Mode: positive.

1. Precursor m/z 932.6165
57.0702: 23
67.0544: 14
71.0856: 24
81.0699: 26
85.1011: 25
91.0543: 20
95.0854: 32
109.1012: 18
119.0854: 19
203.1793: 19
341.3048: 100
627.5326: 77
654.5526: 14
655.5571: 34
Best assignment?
By mass alone: 119.0854 C9H11+, 109.1012 C8H13+, 95.0854 C7H11+, 91.0543 C7H7+, 85.1011 C6H13+, 81.0699 C6H9+, 71.0856 C5H11+, 67.0544 C5H7+, 57.0702 C4H9+. Often a marker: 91.0543 (benzyl or tropylium); isomers are possible. No formula scored well. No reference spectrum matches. Retention time: 999 s. Energy setting: 27.5.

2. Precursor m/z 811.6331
86.0964: 5 C5H12N+
184.0732: 100
185.0767: 33
186.0775: 23
187.0809: 2
Which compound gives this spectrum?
Ion formula probably C46H88N2O7P+. Estimated probability 0.60. The spectrum may be mixed. Retention time: 1001 s. Energy setting: 27.5.

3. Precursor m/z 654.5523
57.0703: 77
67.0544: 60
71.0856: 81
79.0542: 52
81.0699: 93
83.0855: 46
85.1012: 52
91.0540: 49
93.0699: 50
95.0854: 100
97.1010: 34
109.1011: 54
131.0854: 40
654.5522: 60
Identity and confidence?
Ion formula probably C43H73O4+. Retention time: 1001 s. Energy setting: 27.5.

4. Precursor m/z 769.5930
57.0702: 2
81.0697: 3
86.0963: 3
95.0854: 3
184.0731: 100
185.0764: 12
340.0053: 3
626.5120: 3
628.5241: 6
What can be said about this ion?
Probably PC O-36:4, C44H82NO7P, as [M+H]+. What was isolated is the M+1 isotope of that ion. Estimated probability 0.82. Retention time: 1004 s. Energy setting: 27.5.

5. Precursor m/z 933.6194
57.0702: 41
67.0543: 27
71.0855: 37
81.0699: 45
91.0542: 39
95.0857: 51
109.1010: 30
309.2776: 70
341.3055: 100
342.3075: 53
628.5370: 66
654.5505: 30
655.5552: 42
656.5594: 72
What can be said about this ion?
By mass alone: 109.1010 C8H13+, 95.0857 C7H11+, 91.0542 C7H7+, 81.0699 C6H9+, 71.0855 C5H11+, 67.0543 C5H7+, 57.0702 C4H9+. Often a marker: 91.0542 (benzyl or tropylium); isomers are possible. No formula scored well. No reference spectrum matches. Retention time: 1004 s. Energy setting: 27.5.

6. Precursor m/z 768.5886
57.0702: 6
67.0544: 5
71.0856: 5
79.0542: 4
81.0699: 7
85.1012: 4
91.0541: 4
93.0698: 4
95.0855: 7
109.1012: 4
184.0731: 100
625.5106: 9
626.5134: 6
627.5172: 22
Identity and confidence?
By mass alone: 95.0855 C7H11+, 81.0699 C6H9+, 71.0856 C5H11+, 67.0544 C5H7+, 57.0702 C4H9+. No formula scored well. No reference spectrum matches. The spectrum may be mixed. Retention time: 1004 s. Energy setting: 27.5.

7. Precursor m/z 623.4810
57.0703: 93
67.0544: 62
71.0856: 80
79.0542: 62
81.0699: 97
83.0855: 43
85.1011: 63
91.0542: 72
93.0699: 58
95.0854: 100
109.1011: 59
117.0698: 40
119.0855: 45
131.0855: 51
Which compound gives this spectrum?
Ranked ion formulas (unconfirmed): C44H63O2+ 0.78. Top candidate: [M+H]+ of C44H62O2. Under C44H63O2+: fragment formulas: 131.0855 C10H11+, 119.0855 C9H11+, 117.0698 C9H9+, 109.1011 C8H13+, 95.0854 C7H11+, 93.0699 C7H9+, 91.0542 C7H7+, 85.1011 C6H13+, 83.0855 C6H11+, 81.0699 C6H9+, 79.0542 C6H7+, 71.0856 C5H11+, 67.0544 C5H7+, 57.0703 C4H9+. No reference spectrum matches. The spectrum may be mixed. Retention time: 1005 s. Energy setting: 27.5.

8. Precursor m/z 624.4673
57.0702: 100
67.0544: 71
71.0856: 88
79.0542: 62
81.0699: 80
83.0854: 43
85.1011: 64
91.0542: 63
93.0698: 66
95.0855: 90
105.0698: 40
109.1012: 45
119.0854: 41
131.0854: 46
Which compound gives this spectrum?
By mass alone: 131.0854 C10H11+, 119.0854 C9H11+, 109.1012 C8H13+, 105.0698 C8H9+, 95.0855 C7H11+, 93.0698 C7H9+, 91.0542 C7H7+, 85.1011 C6H13+, 83.0854 C6H11+, 81.0699 C6H9+, 79.0542 C6H7+, 71.0856 C5H11+, 67.0544 C5H7+, 57.0702 C4H9+. Often a marker: 91.0542 (benzyl or tropylium); isomers are possible. Ranked ion formulas (unconfirmed): C32H66NO10+ 0.47. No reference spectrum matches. Retention time: 1006 s. Energy setting: 27.5.

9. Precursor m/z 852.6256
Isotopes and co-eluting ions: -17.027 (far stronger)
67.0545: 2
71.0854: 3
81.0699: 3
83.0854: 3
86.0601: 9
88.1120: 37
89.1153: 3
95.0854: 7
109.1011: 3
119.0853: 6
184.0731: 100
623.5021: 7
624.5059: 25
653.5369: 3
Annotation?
By mass alone: 119.0853 C9H11+, 95.0854 C7H11+, 88.1120 C5H14N+, 86.0601 C4H8NO+. No formula scored well. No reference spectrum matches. Retention time: 1007 s. Energy setting: 27.5.

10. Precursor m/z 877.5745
67.0545: 29 C5H7+
69.0701: 23 C5H9+
79.0542: 29 C6H7+
81.0699: 52 C6H9+
83.0854: 24 C6H11+
88.1121: 79 C5H14N+
93.0698: 26 C7H9+
95.0854: 45 C7H11+
121.1011: 22 C9H13+
135.1165: 24 C10H15+
172.0966: 100 C8H14NO3+
173.1000: 25
279.2686: 26 C19H35O+
649.5173: 68
What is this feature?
Ion formula probably C44H77N8O10+. The call may need more than this one scan. Estimated probability 0.60. Retention time: 1010 s. Energy setting: 27.5.

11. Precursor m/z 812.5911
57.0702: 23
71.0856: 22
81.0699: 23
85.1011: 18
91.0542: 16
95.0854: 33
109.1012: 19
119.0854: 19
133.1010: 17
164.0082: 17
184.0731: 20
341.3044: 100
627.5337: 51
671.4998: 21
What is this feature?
By mass alone: 133.1010 C10H13+, 119.0854 C9H11+, 109.1012 C8H13+, 95.0854 C7H11+, 91.0542 C7H7+, 85.1011 C6H13+, 81.0699 C6H9+, 71.0856 C5H11+, 57.0702 C4H9+. Often a marker: 91.0542 (benzyl or tropylium); isomers are possible. No formula scored well. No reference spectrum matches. The spectrum may be mixed. Retention time: 1015 s. Energy setting: 27.5.

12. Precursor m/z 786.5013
86.0963: 4 C5H12N+
184.0731: 100
185.0766: 20
186.0774: 6
Which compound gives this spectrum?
Ion formula probably C43H74NNaO8P+. Another ion of the same compound would help confirm this. Estimated probability 0.78. The spectrum may be mixed. Retention time: 1016 s. Energy setting: 27.5.

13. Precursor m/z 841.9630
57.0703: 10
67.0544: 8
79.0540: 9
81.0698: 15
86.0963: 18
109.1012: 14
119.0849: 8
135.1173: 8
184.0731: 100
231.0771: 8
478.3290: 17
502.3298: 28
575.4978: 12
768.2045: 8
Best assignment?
By mass alone: 135.1173 C10H15+, 119.0849 C9H11+, 109.1012 C8H13+, 86.0963 C5H12N+, 81.0698 C6H9+, 79.0540 C6H7+, 67.0544 C5H7+, 57.0703 C4H9+. No formula scored well. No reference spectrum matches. Retention time: 1017 s. Energy setting: 27.5.

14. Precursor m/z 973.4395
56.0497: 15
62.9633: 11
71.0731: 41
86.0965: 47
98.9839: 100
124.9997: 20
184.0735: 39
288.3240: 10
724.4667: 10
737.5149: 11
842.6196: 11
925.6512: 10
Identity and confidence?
By mass alone: 86.0965 C5H12N+, 56.0497 C3H6N+. No formula scored well. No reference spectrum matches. Retention time: 1020 s. Energy setting: 27.5.

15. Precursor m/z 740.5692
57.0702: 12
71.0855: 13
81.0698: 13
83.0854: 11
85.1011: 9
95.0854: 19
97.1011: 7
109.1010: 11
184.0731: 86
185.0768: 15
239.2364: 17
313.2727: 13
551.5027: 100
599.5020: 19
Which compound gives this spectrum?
By mass alone: 109.1010 C8H13+, 97.1011 C7H13+, 95.0854 C7H11+, 85.1011 C6H13+, 83.0854 C6H11+, 81.0698 C6H9+, 71.0855 C5H11+, 57.0702 C4H9+. No formula scored well. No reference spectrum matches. Retention time: 1021 s. Energy setting: 27.5.

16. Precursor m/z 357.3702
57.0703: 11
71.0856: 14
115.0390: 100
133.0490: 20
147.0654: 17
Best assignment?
By mass alone: 115.0390 C5H7O3+, 71.0856 C5H11+, 57.0703 C4H9+. No formula scored well. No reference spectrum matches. Retention time: 1023 s. Energy setting: 27.5.

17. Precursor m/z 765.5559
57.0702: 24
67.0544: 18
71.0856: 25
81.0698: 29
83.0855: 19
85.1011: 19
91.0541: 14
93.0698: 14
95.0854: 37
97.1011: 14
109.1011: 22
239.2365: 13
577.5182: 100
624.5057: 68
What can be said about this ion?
By mass alone: 109.1011 C8H13+, 97.1011 C7H13+, 95.0854 C7H11+, 93.0698 C7H9+, 91.0541 C7H7+, 85.1011 C6H13+, 83.0855 C6H11+, 81.0698 C6H9+, 71.0856 C5H11+, 67.0544 C5H7+, 57.0702 C4H9+. No formula scored well. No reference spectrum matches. The spectrum may be mixed. Retention time: 1024 s. Energy setting: 27.5.

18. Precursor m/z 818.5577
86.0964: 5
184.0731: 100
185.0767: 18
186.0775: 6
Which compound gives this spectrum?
Ion formula probably C47H79NO8P+. The spectrum may be mixed. Retention time: 1026 s. Energy setting: 27.5.

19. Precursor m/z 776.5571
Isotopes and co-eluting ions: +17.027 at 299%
67.0544: 26 C5H7+
69.0700: 28 C5H9+
81.0699: 39 C6H9+
83.0855: 27 C6H11+
95.0855: 49 C7H11+
97.1012: 17 C7H13+
107.0855: 7 C8H11+
109.1012: 25 C8H13+
121.1011: 8 C9H13+
123.1168: 7 C9H15+
135.1165: 8 C10H15+
184.0732: 100
604.5397: 45
635.5119: 8
What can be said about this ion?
Ion formula probably C45H79NO7P+. Estimated probability 0.58. Retention time: 1028 s. Energy setting: 27.5.

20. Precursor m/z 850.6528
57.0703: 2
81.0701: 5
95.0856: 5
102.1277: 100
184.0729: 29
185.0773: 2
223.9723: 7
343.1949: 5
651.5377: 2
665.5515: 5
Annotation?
By mass alone: 102.1277 C6H16N+, 95.0856 C7H11+. No formula scored well. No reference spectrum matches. Retention time: 1028 s. Energy setting: 27.5.

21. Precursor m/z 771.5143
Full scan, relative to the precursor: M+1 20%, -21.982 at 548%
83.0854: 2
95.0854: 3
176.9920: 3
184.0732: 29
185.0765: 3
195.0027: 100 C3H9NaO6P+
577.5182: 10
599.5033: 3
Identity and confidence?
Ion formula probably C40H77NaO10P+. Retention time: 1029 s. Energy setting: 27.5.

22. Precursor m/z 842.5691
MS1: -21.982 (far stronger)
86.0963: 8 C5H12N+
95.0853: 2
146.9815: 6 C2H5NaO4P+
184.0731: 100
659.4991: 8
Annotation?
Ion formula probably C47H82NNaO8P+. Likely class: Glycerophospholipids. Estimated probability 0.82. Retention time: 1030 s. Energy setting: 27.5.

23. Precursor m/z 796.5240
86.0963: 5 C5H12N+
162.9554: 2
184.0731: 100
Annotation?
Probably PC 34:2, C42H80NO8P, as [M+K]+. Another ion of the same compound would help confirm this. Estimated probability 0.87. The spectrum may be mixed. Retention time: 1030 s. Energy setting: 27.5.

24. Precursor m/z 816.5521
86.0963: 5 C5H12N+
184.0731: 100
675.5328: 2
Best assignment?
Ion formula probably C47H79NO8P+. The spectrum may be mixed. Retention time: 1031 s. Energy setting: 27.5.

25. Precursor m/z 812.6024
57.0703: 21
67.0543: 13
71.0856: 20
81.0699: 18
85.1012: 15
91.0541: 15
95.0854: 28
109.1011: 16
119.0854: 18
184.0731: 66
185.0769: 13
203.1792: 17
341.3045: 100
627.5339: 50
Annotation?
By mass alone: 119.0854 C9H11+, 109.1011 C8H13+, 95.0854 C7H11+, 91.0541 C7H7+, 85.1012 C6H13+, 81.0699 C6H9+, 71.0856 C5H11+, 67.0543 C5H7+, 57.0703 C4H9+. No formula scored well. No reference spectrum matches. The spectrum may be mixed. Retention time: 1031 s. Energy setting: 27.5.

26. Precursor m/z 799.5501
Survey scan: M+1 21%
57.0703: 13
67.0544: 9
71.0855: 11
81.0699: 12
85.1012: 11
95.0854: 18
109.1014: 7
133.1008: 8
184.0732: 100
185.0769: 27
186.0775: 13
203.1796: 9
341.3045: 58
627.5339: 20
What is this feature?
By mass alone: 133.1008 C10H13+, 109.1014 C8H13+, 95.0854 C7H11+, 85.1012 C6H13+, 81.0699 C6H9+, 71.0855 C5H11+, 67.0544 C5H7+, 57.0703 C4H9+. No formula scored well. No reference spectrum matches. Retention time: 1032 s. Energy setting: 27.5.

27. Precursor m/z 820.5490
86.0964: 4 C5H12N+
184.0731: 100
Best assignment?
Probably PC 38:7;O, C46H78NO9P, as [M+H]+. Estimated probability 0.89. The spectrum may be mixed. Retention time: 1033 s. Energy setting: 27.5.

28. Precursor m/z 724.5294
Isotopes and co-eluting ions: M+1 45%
67.0544: 11 C5H7+
69.0700: 8 C5H9+
81.0698: 16 C6H9+
83.0855: 8 C6H11+
93.0698: 6 C7H9+
95.0854: 16 C7H11+
97.1010: 5 C7H13+
107.0854: 5 C8H11+
109.1011: 10 C8H13+
121.1012: 7 C9H13+
123.1167: 5 C9H15+
290.2847: 6 C20H36N+
337.2731: 100 C21H37O3+
388.2602: 17 C20H39NO4P+
What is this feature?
Probably PE O-36:5, C41H74NO7P, as [M+H]+. Estimated probability 0.86. Retention time: 1033 s. Energy setting: 27.5.

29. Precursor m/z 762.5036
86.0963: 4 C5H12N+
120.9660: 10
164.0081: 17 C2H8NNaO4P+
184.0732: 100
185.0767: 28
186.0775: 24
187.0809: 5
313.2733: 3
577.5181: 3
599.5029: 3
621.4844: 18 C39H66NaO4+
719.4601: 2
What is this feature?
Ion formula probably C41H74NNaO8P+. Likely class: Glycerophospholipids. Estimated probability 0.74. The spectrum may be mixed. Retention time: 1034 s. Energy setting: 27.5.

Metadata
Instrument: Thermo Q Exactive Orbitrap
Method: positive mode
Run type: pooled QC
Run details: sample source: Heart; chromatography: Reversed phase; Imtakt Cadenza CD-C18 (150 x 2.1mm, 3um); treatment: High Fat Diet; genotype: WT
Study: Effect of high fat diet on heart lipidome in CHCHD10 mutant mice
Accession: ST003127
